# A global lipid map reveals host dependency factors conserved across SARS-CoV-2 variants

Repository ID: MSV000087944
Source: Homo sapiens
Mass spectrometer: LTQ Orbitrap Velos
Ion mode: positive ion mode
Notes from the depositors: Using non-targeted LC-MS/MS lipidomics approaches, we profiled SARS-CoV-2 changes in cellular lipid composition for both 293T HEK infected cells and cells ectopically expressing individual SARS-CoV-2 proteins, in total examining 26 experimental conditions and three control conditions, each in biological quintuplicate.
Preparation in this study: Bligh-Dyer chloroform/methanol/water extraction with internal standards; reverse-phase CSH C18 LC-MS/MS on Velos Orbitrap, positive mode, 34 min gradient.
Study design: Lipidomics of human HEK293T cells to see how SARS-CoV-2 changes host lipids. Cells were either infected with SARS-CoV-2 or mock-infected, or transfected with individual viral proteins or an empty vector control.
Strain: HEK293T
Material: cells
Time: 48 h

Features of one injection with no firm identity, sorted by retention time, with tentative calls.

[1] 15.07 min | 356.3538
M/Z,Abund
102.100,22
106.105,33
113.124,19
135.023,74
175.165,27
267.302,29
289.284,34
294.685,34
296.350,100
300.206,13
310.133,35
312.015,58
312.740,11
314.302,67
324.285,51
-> Composition C22H46NO2+; not identified further. Much of the strong signal is not assigned to this ion.

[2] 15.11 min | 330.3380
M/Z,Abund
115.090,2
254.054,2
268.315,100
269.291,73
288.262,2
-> Tentative composition C20H44NO2+. This scan alone may not settle the call. Much of the strong signal is not assigned to this ion.

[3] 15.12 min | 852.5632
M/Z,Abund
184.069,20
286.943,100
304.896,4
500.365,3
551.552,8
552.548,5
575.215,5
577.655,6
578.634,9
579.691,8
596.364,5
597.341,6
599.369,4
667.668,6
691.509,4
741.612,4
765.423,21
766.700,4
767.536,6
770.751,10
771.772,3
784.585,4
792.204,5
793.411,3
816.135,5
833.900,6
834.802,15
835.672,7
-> Tentative composition C43H83NO13P+. Another ion of the same compound would help confirm this.

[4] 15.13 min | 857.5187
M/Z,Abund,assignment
265.002,3,
282.986,100,
575.533,34,
597.506,42,
615.566,6,
671.529,6,C42H71O6+
672.547,3,
-> Likely the lipid PI 34:2 (C43H79O13P, [M+Na]+). This scan alone may not settle the call.

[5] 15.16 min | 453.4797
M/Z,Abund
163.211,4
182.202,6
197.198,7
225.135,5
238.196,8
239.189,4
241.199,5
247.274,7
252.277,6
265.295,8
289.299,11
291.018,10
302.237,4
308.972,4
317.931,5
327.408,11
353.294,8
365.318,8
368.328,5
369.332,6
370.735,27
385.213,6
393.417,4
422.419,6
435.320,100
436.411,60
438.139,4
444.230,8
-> Tentative composition C29H61N2O+. This scan alone may not settle the call. Much of the strong signal is not assigned to this ion.

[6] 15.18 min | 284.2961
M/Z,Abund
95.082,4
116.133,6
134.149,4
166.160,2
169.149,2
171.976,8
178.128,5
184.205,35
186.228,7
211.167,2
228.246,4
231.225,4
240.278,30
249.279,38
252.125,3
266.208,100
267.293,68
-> Ion C18H38NO+, likely [M+H]+ of C18H37NO; structure open. Much of the strong signal is not assigned to this ion.

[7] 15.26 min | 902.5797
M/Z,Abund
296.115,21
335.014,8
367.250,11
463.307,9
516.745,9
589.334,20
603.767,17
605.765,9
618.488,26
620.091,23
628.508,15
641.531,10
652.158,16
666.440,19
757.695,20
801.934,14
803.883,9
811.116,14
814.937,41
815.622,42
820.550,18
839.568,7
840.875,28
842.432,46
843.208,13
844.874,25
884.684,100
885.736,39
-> Tentative composition C47H85NO13P+. This scan alone may not settle the call. Much of the strong signal is not assigned to this ion.

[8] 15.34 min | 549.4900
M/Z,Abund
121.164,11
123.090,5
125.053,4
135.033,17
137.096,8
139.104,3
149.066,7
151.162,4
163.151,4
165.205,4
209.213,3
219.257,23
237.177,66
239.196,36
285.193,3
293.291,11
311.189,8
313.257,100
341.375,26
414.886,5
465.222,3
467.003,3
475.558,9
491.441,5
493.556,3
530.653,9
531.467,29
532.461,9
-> Composition C35H65O4+; not identified further. This scan alone may not settle the call. Much of the strong signal is not assigned to this ion.

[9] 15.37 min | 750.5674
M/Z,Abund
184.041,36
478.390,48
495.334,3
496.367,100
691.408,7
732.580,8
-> Tentative composition C40H81NO9P+. This scan alone may not settle the call. Much of the strong signal is not assigned to this ion.

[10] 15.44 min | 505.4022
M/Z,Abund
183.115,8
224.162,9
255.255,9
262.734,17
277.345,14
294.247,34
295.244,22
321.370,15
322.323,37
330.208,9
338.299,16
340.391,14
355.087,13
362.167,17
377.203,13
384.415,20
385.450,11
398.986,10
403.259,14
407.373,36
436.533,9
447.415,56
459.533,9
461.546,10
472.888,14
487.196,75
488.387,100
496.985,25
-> Tentative composition C30H53N2O4+. This scan alone may not settle the call. Much of the strong signal is not assigned to this ion.

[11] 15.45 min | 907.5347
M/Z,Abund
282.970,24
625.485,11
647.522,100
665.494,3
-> Composition C47H81NaO13P+; not identified further. This scan alone may not settle the call.

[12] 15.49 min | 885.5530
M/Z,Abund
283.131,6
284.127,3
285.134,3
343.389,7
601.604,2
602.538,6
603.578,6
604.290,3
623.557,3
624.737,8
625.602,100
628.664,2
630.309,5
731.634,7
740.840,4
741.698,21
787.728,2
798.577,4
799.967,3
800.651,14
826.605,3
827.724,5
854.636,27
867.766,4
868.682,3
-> Tentative composition C47H82O13P+. This scan alone may not settle the call. Much of the strong signal is not assigned to this ion.

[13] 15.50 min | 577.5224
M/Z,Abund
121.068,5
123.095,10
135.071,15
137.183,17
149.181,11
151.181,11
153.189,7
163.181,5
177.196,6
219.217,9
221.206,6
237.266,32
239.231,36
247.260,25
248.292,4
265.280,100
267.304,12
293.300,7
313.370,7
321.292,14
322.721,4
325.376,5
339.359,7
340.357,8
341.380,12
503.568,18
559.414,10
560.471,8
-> Tentative composition C37H69O4+. This scan alone may not settle the call. Much of the strong signal is not assigned to this ion.

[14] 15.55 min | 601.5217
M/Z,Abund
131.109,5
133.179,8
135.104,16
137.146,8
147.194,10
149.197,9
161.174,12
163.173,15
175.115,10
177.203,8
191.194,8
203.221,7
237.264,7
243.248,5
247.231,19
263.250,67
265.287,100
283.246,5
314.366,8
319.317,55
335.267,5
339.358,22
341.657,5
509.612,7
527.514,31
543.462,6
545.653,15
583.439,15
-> Tentative composition C39H69O4+. This scan alone may not settle the call. Much of the strong signal is not assigned to this ion.

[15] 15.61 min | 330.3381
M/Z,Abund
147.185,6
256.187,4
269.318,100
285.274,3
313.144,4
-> Tentative composition C20H44NO2+. Much of the strong signal is not assigned to this ion.

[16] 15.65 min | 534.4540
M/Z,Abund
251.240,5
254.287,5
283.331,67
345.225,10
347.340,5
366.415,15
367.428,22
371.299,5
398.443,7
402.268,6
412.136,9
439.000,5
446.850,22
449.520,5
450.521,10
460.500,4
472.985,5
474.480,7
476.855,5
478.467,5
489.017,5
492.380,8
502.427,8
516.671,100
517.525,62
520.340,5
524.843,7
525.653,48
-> Tentative composition C33H60NO4+. Much of the strong signal is not assigned to this ion.

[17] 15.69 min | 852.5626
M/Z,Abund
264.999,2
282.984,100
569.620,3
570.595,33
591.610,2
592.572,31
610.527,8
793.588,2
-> Tentative composition C43H83NO13P+. This scan alone may not settle the call.

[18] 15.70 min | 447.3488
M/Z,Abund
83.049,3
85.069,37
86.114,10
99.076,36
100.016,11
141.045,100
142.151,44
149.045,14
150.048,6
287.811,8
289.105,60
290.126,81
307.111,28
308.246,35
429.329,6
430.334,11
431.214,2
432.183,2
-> Tentative composition C28H47O4+. This scan alone may not settle the call. Much of the strong signal is not assigned to this ion.

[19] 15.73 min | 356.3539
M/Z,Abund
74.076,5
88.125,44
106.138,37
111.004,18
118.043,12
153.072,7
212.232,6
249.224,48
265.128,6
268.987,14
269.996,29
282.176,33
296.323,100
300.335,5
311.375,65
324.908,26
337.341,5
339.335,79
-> Composition C22H46NO2+; not identified further. Much of the strong signal is not assigned to this ion.
